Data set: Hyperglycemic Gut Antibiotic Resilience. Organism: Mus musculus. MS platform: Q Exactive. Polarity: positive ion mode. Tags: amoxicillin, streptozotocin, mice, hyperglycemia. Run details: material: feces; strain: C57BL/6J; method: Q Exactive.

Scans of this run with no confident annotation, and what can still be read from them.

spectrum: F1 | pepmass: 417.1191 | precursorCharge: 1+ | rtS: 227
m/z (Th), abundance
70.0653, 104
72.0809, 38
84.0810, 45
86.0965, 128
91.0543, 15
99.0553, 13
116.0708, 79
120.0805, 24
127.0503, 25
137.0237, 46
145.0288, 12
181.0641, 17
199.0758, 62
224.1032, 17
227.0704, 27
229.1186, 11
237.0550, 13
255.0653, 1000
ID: Neutral losses: C6H10O5 to 255.0653. Fragments with one fitting formula: 116.0708 C5H10NO2+, 86.0965 C5H12N+, 70.0653 C4H8N+.

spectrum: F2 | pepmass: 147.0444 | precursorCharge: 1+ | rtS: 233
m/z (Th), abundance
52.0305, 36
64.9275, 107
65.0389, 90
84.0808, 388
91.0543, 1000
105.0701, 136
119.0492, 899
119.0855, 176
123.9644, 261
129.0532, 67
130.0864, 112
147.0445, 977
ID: Neutral losses: CO to 119.0492. Fragments with one fitting formula: 91.0543 C7H7+, 84.0808 C5H10N+, 65.0389 C5H5+. Often a marker: 91.0543 (benzyl or tropylium), 84.0808 (lysine or pipecolate immonium); isomers are possible.

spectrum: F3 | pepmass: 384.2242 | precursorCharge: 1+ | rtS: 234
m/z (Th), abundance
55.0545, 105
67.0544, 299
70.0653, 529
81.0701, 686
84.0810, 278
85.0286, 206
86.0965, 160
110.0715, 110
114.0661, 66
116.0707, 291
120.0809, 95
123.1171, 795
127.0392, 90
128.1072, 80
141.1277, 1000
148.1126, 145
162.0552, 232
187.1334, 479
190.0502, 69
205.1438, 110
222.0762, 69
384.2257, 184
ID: Tentative formulas, best first: C16H34NO9+ (score 0.61, explains 94%); C17H30N5O5+ (score 0.10, explains 100%). Assuming C16H34NO9+: fragments: 205.1438 C10H21O4+, 190.0502 C10H8NO3+, 187.1334 C10H19O3+, 162.0552 C9H8NO2+, 141.1277 C9H17O+, 127.0392 C6H7O3+, 123.1171 C9H15+, 85.0286 C4H5O2+, 81.0701 C6H9+, 67.0544 C5H7+, 55.0545 C4H7+.

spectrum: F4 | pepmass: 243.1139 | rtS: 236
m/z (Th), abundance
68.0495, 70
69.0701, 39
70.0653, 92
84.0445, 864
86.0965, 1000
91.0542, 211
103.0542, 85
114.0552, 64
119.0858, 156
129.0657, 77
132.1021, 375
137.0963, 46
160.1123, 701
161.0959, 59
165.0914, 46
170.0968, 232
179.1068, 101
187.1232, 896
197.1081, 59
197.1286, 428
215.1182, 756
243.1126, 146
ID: Tentative composition C14H15N2O2+. (p = 0.72).
Chance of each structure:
  cyclo(-L-Phe-D-6-Hyp), O=C1C(Cc2ccccc2)N=C(O)C2(O)CCCN12 as [M+H-H2O]+ 25%
  cyclo(6,7-en-Pro-Phe), O=C1NC(Cc2ccccc2)C(=O)N2CCC=C12 as [M+H]+ 15%
  3S-hydroxylcyclo(S-Pro-S-Phe), O=C1NC(Cc2ccccc2)C(=O)N2C(O)CCC12 as [M+H-H2O]+ 7%
  not listed 53%
Fragment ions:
  243.1126 = C14H15N2O2+ (precursor)
  215.1182 = C13H15N2O+
  197.1081 = C13H13N2+
  187.1232 = C12H15N2+
  170.0968 = C12H12N+
  165.0914 = C10H13O2+
  161.0959 = C11H13O+
  160.1123 = C11H14N+
  129.0657 = C5H9N2O2+
  119.0858 = C9H11+
  114.0552 = C5H8NO2+
  103.0542 = C8H7+
  91.0542 = C7H7+
  84.0445 = C4H6NO+
  70.0653 = C4H8N+
  68.0495 = C4H6N+

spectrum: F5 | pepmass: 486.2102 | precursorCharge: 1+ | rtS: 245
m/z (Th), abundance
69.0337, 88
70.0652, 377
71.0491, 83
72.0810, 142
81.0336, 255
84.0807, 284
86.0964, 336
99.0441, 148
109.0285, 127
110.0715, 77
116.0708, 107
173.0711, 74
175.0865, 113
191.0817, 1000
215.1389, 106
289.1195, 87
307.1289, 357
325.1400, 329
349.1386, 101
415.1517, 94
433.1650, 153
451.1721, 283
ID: Ion C21H32N3O10+, likely [M+NH4]+ of C21H28N2O10; structure open. (p = 0.72).
Fragment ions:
  451.1721 = C21H27N2O9+
  415.1517 = C21H23N2O7+
  349.1386 = C17H21N2O6+
  325.1400 = C15H21N2O6+
  307.1289 = C15H19N2O5+
  289.1195 = C15H17N2O4+
  215.1389 = C10H19N2O3+
  191.0817 = C10H11N2O2+
  175.0865 = C10H11N2O+
  173.0711 = C10H9N2O+
  116.0708 = C5H10NO2+
  110.0715 = C5H8N3+
  109.0285 = C6H5O2+
  99.0441 = C5H7O2+
  86.0964 = C5H12N+
  84.0807 = C5H10N+
  81.0336 = C5H5O+
  72.0810 = C4H10N+
  71.0491 = C4H7O+
  70.0652 = C4H8N+
  69.0337 = C4H5O+

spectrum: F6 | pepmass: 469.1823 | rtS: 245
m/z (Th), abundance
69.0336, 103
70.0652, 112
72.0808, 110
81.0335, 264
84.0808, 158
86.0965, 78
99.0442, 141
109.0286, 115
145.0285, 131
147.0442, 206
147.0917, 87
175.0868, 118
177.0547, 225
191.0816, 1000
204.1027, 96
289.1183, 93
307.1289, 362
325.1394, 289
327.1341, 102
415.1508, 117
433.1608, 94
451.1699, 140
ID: Tentative composition C21H29N2O10+. (p = 0.54).
Fragment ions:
  451.1699 = C21H27N2O9+
  433.1608 = C21H25N2O8+
  415.1508 = C21H23N2O7+
  327.1341 = C18H19N2O4+
  325.1394 = C15H21N2O6+
  307.1289 = C15H19N2O5+
  289.1183 = C15H17N2O4+
  204.1027 = C12H14NO2+
  191.0816 = C10H11N2O2+
  177.0547 = C10H9O3+
  175.0868 = C10H11N2O+
  147.0917 = C9H11N2+
  147.0442 = C9H7O2+
  145.0285 = C9H5O2+
  109.0286 = C6H5O2+
  99.0442 = C5H7O2+
  86.0965 = C5H12N+
  84.0808 = C5H10N+
  81.0335 = C5H5O+
  72.0808 = C4H10N+
  70.0652 = C4H8N+
  69.0336 = C4H5O+

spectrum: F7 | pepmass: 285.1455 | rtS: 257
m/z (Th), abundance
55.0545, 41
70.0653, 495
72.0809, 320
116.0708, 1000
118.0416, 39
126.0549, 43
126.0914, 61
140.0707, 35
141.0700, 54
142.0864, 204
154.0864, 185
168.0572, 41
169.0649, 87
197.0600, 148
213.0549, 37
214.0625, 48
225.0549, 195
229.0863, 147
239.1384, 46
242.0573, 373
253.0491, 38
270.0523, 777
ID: Tentative composition C13H21N2O5+. (p = 0.53).
Fragment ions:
  239.1384 = C12H19N2O3+
  169.0649 = C12H9O+
  154.0864 = C8H12NO2+
  142.0864 = C7H12NO2+
  141.0700 = C11H9+
  126.0914 = C7H12NO+
  126.0549 = C6H8NO2+
  116.0708 = C5H10NO2+
  72.0809 = C4H10N+
  70.0653 = C4H8N+
  55.0545 = C4H7+

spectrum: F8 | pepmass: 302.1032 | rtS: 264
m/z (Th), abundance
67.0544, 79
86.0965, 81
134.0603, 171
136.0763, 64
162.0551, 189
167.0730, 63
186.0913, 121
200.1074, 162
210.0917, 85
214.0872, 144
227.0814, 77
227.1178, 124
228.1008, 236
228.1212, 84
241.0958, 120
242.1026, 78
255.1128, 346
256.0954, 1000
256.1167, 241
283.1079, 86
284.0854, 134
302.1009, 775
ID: Tentative composition C16H16NO5+.

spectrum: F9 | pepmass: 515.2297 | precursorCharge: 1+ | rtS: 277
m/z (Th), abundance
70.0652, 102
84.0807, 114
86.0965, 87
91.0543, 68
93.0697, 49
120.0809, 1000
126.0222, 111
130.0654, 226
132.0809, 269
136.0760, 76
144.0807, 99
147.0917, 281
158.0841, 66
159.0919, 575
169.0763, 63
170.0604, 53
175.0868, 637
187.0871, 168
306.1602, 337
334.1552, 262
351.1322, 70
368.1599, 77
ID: [M+H]+ of C29H30N4O5; probably NC(Cc1ccccc1)C(=O)NC(Cc1c[nH]c2ccccc12)C(=O)NC(Cc1ccc(O)cc1)C(=O)O or a near isomer. (p = 0.76).
Chance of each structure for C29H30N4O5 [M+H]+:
  NC(Cc1ccccc1)C(=O)NC(Cc1c[nH]c2ccccc12)C(=O)NC(Cc1ccc(O)cc1)C(=O)O 76%
  not listed 24%
Fragment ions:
  368.1599 = C20H22N3O4+
  334.1552 = C20H20N3O2+
  306.1602 = C19H20N3O+
  187.0871 = C11H11N2O+
  175.0868 = C10H11N2O+
  170.0604 = C11H8NO+
  169.0763 = C11H9N2+
  159.0919 = C10H11N2+
  147.0917 = C9H11N2+
  144.0807 = C10H10N+
  136.0760 = C8H10NO+
  132.0809 = C9H10N+
  130.0654 = C9H8N+
  120.0809 = C8H10N+
  93.0697 = C7H9+
  91.0543 = C7H7+
  86.0965 = C5H12N+
  84.0807 = C5H10N+
  70.0652 = C4H8N+

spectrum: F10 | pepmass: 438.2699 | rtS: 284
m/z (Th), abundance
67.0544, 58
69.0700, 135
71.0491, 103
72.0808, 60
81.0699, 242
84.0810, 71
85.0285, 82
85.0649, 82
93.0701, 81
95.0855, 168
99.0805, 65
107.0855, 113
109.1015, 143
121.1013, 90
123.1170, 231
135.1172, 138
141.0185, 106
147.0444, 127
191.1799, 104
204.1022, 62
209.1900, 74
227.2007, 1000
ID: Tentative formulas, best first: C20H40NO9+ (score 0.77, explains 100%). Assuming C20H40NO9+: fragments: 227.2007 C14H27O2+, 209.1900 C14H25O+, 204.1022 C12H14NO2+, 191.1799 C14H23+, 147.0444 C9H7O2+, 141.0185 C6H5O4+, 135.1172 C10H15+, 123.1170 C9H15+, 121.1013 C9H13+, 109.1015 C8H13+, 107.0855 C8H11+, 99.0805 C6H11O+, 95.0855 C7H11+, 93.0701 C7H9+, 85.0649 C5H9O+, 85.0285 C4H5O2+, 81.0699 C6H9+, 71.0491 C4H7O+, 69.0700 C5H9+, 67.0544 C5H7+.

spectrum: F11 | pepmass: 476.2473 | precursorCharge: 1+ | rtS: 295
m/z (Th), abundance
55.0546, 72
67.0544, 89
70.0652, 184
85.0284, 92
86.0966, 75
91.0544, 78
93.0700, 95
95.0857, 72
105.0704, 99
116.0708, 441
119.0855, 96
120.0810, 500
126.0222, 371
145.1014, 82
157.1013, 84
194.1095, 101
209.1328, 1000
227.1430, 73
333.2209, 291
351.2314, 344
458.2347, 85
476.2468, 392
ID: Tentative formulas, best first: C26H38NO5S+ (score 0.89, explains 100%). Assuming C26H38NO5S+: fragment formulas: 458.2347 C26H36NO4S+, 351.2314 C24H31O2+, 333.2209 C24H29O+, 227.1430 C16H19O+, 209.1328 C16H17+, 157.1013 C12H13+, 145.1014 C11H13+, 126.0222 C2H8NO3S+, 120.0810 C8H10N+, 119.0855 C9H11+, 116.0708 C5H10NO2+, 105.0704 C8H9+, 95.0857 C7H11+, 93.0700 C7H9+, 91.0544 C7H7+, 86.0966 C5H12N+, 85.0284 C4H5O2+, 70.0652 C4H8N+, 67.0544 C5H7+, 55.0546 C4H7+. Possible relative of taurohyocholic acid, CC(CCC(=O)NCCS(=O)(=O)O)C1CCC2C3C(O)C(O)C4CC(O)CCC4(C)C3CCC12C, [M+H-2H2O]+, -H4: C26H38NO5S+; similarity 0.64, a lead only.

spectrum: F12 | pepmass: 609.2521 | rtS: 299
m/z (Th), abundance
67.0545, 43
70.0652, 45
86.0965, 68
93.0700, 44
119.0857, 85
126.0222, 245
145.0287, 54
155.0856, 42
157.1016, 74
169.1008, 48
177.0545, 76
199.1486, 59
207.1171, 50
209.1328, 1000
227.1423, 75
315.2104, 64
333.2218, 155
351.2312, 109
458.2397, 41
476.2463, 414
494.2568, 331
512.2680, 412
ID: Tentative composition C26H45N2O10S2+. Likely class: Steroids and steroid derivatives. (p = 0.76).
Chance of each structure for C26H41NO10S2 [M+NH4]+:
  CC(CCC(=O)NCCS(=O)(=O)O)C1CCC2C3C(=O)CC4CC(=O)CCC4(C)C3CC(OS(=O)(=O)O)C12C (in silico) 11%
  CC(CCC(=O)NCCS(=O)(=O)O)C1CCC2C3C(OS(=O)(=O)O)CC4=CC(=O)CCC4(C)C3CC(O)C12C (in silico) 4%
  not listed 85%
Fragment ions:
  512.2680 = C26H42NO7S+
  476.2463 = C23H40O8S+•
  227.1423 = C16H19O+
  199.1486 = C15H19+
  177.0545 = C10H9O3+
  169.1008 = C13H13+
  157.1016 = C12H13+
  155.0856 = C12H11+
  145.0287 = C9H5O2+
  126.0222 = C2H8NO3S+
  119.0857 = C9H11+
  93.0700 = C7H9+
  86.0965 = C5H12N+
  70.0652 = C4H8N+
  67.0545 = C5H7+

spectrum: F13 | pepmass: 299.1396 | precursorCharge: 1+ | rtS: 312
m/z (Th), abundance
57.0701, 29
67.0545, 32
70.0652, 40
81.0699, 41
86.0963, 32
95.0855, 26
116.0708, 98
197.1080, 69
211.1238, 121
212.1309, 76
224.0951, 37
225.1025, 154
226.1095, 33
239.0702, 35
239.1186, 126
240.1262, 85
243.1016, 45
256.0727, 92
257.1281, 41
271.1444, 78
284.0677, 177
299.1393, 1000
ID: Tentative composition C17H19N2O3+. (p = 0.80).
Fragment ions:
  299.1393 = C17H19N2O3+ (precursor)
  271.1444 = C16H19N2O2+
  257.1281 = C15H17N2O2+
  243.1016 = C15H15O3+
  240.1262 = C15H16N2O+•
  239.1186 = C15H15N2O+
  239.0702 = C15H11O3+
  226.1095 = C14H14N2O+•
  225.1025 = C14H13N2O+
  224.0951 = C14H12N2O+•
  212.1309 = C14H16N2+•
  211.1238 = C14H15N2+
  197.1080 = C13H13N2+
  116.0708 = C5H10NO2+
  95.0855 = C7H11+
  86.0963 = C5H12N+
  81.0699 = C6H9+
  70.0652 = C4H8N+
  67.0545 = C5H7+
  57.0701 = C4H9+

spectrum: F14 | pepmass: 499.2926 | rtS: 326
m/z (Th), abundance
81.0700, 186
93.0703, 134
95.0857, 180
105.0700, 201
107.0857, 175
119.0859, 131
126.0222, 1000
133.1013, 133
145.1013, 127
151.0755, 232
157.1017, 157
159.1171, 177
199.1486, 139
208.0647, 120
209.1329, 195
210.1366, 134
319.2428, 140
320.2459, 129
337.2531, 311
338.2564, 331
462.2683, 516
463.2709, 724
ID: Neutral losses: 2 H2O to 463.2709. Fragments with one fitting formula: 159.1171 C12H15+, 157.1017 C12H13+, 145.1013 C11H13+, 133.1013 C10H13+, 119.0859 C9H11+, 107.0857 C8H11+, 105.0700 C8H9+, 95.0857 C7H11+, 93.0703 C7H9+, 81.0700 C6H9+.

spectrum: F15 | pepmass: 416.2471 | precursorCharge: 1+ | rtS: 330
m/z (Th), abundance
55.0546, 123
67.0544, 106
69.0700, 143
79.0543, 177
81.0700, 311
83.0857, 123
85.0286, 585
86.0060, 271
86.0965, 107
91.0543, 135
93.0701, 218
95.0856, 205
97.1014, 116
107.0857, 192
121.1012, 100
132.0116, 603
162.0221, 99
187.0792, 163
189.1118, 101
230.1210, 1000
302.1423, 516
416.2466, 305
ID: Tentative formulas, best first: C21H38NO5S+ (score 0.85, explains 100%). The first would be C21H37NO5S as [M+H]+. Assuming C21H38NO5S+: fragment formulas: 302.1423 C14H24NO4S+, 230.1210 C11H20NO2S+, 189.1118 C9H17O4+, 187.0792 C9H15O2S+, 162.0221 C5H8NO3S+, 132.0116 C4H6NO2S+, 121.1012 C9H13+, 107.0857 C8H11+, 97.1014 C7H13+, 95.0856 C7H11+, 93.0701 C7H9+, 91.0543 C7H7+, 86.0965 C5H12N+, 86.0060 C3H4NS+, 85.0286 C4H5O2+, 83.0857 C6H11+, 81.0700 C6H9+, 79.0543 C6H7+, 69.0700 C5H9+, 67.0544 C5H7+, 55.0546 C4H7+.

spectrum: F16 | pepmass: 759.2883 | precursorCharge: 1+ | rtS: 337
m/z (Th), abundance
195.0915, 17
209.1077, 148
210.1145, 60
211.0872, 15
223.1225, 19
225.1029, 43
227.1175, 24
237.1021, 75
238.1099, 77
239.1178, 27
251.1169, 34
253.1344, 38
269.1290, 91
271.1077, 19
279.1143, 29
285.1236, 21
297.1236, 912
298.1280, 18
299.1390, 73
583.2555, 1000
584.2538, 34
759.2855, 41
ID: Neutral losses: C6H8O6 to 583.2555. Tentative formulas, best first: C42H44N2NaO10+ (score 0.21, explains 100%).

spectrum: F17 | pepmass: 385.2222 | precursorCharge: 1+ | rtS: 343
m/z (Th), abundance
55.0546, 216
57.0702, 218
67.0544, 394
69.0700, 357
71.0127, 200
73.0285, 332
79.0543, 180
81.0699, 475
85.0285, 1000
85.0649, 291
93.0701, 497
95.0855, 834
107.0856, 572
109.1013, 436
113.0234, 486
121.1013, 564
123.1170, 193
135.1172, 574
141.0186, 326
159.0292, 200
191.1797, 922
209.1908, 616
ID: Neutral losses: C6H8O6 to 209.1908. Fragments with one fitting formula: 141.0186 C6H5O4+, 135.1172 C10H15+, 123.1170 C9H15+, 121.1013 C9H13+, 113.0234 C5H5O3+, 109.1013 C8H13+, 107.0856 C8H11+, 95.0855 C7H11+, 93.0701 C7H9+, 85.0649 C5H9O+, 85.0285 C4H5O2+, 81.0699 C6H9+, 79.0543 C6H7+, 73.0285 C3H5O2+, 71.0127 C3H3O2+, 69.0700 C5H9+, 67.0544 C5H7+, 57.0702 C4H9+, 55.0546 C4H7+.

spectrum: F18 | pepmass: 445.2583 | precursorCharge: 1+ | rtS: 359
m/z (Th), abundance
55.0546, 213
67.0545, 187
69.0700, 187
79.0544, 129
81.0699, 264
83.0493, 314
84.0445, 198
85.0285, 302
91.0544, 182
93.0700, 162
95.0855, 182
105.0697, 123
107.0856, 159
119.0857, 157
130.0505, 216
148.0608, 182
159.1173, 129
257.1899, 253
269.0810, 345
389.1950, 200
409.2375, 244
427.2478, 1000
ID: Neutral losses: H2O to 427.2478, 2 H2O to 409.2375, C4H8 to 389.1950. Fragments with one fitting formula: 159.1173 C12H15+, 130.0505 C5H8NO3+, 119.0857 C9H11+, 107.0856 C8H11+, 105.0697 C8H9+, 95.0855 C7H11+, 93.0700 C7H9+, 91.0544 C7H7+, 85.0285 C4H5O2+, 84.0445 C4H6NO+, 83.0493 C5H7O+, 81.0699 C6H9+, 79.0544 C6H7+, 69.0700 C5H9+, 67.0545 C5H7+, 55.0546 C4H7+. Often a marker: 91.0544 (benzyl or tropylium), 84.0445 (glutamate or glutamine fragment); isomers are possible. Tentative formulas, best first: C25H34N4NaO2+ (score 0.10, explains 100%).

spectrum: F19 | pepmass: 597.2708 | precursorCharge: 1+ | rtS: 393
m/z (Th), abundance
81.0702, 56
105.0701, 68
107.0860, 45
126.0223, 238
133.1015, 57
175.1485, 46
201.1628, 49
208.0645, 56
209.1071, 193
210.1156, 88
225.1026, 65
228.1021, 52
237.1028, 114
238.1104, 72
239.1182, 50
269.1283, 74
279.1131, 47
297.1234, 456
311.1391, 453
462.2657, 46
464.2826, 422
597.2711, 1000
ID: Ion C34H37N4O6+, likely [M+H]+ of C34H36N4O6; structure open. (p = 0.79).
Fragment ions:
  597.2711 = C34H37N4O6+ (precursor)
  464.2826 = C32H36N2O+•
  311.1391 = C18H19N2O3+
  297.1234 = C17H17N2O3+
  279.1131 = C17H15N2O2+
  269.1283 = C16H17N2O2+
  239.1182 = C15H15N2O+
  238.1104 = C15H14N2O+•
  237.1028 = C15H13N2O+
  228.1021 = C14H14NO2+
  225.1026 = C14H13N2O+
  210.1156 = C14H14N2+•
  209.1071 = C14H13N2+
  175.1485 = C13H19+
  133.1015 = C10H13+
  107.0860 = C8H11+
  105.0701 = C8H9+
  81.0702 = C6H9+

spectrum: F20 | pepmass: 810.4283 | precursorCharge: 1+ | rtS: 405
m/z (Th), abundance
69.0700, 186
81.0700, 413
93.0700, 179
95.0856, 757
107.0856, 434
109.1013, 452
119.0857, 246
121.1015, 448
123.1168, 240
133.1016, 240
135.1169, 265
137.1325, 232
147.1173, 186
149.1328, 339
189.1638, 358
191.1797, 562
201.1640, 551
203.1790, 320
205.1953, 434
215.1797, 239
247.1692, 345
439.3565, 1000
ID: Tentative composition C41H64NO15+. (p = 0.70).
Chance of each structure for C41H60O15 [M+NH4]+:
  Betavulgaroside II, CC1(C)CCC2(C(=O)O)CCC3(C)C(=CCC4C5(C)CCC(OC6OC(C(=O)O)C7OC(O)(C(=O)O)C(OCC(=O)O)OC7C6O)C(C)(C)C5CCC43C)C2C1 19%
  CC1(C)CCC2(C(=O)OC3OC(C(=O)O)C(O)C(O)C3O)CCC3(C)C(=CCC4C5(C)CCC(OC6OC(C(=O)O)C(=O)OC6O)C(C)(C)C5CCC43C)C2C1 (in silico) 4%
  not listed 77%
Fragment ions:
  439.3565 = C30H47O2+
  247.1692 = C16H23O2+
  215.1797 = C16H23+
  205.1953 = C15H25+
  203.1790 = C15H23+
  201.1640 = C15H21+
  191.1797 = C14H23+
  189.1638 = C14H21+
  149.1328 = C11H17+
  147.1173 = C11H15+
  137.1325 = C10H17+
  135.1169 = C10H15+
  133.1016 = C10H13+
  123.1168 = C9H15+
  121.1015 = C9H13+
  119.0857 = C9H11+
  109.1013 = C8H13+
  107.0856 = C8H11+
  95.0856 = C7H11+
  93.0700 = C7H9+
  81.0700 = C6H9+
  69.0700 = C5H9+

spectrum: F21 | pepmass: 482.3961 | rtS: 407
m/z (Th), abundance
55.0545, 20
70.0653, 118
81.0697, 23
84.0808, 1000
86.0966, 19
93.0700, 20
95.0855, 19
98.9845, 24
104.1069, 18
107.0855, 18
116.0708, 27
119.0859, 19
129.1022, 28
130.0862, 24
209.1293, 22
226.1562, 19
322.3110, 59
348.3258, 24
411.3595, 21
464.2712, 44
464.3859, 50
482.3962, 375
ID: Tentative formulas, best first: C27H52N3O4+ (score 0.88, explains 91%). The first would be C27H51N3O4 as [M+H]+. Assuming C27H52N3O4+: main product ions: 464.3859 C27H50N3O3+, 322.3110 C21H40NO+, 84.0808 C5H10N+, 70.0653 C4H8N+.

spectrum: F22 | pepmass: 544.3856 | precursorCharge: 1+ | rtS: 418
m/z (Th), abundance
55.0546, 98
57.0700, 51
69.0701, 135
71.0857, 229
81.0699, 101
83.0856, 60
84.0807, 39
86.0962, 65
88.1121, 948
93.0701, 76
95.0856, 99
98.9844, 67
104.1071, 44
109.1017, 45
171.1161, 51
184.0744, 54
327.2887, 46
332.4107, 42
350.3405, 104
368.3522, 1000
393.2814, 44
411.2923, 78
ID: Tentative composition C29H54NO8+. (p = 0.73).
Fragment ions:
  368.3522 = C23H46NO2+
  350.3405 = C23H44NO+
  327.2887 = C20H39O3+
  171.1161 = C13H15+
  109.1017 = C8H13+
  104.1071 = C5H14NO+
  95.0856 = C7H11+
  93.0701 = C7H9+
  88.1121 = C5H14N+
  86.0962 = C5H12N+
  83.0856 = C6H11+
  81.0699 = C6H9+
  71.0857 = C5H11+
  69.0701 = C5H9+
  57.0700 = C4H9+
  55.0546 = C4H7+
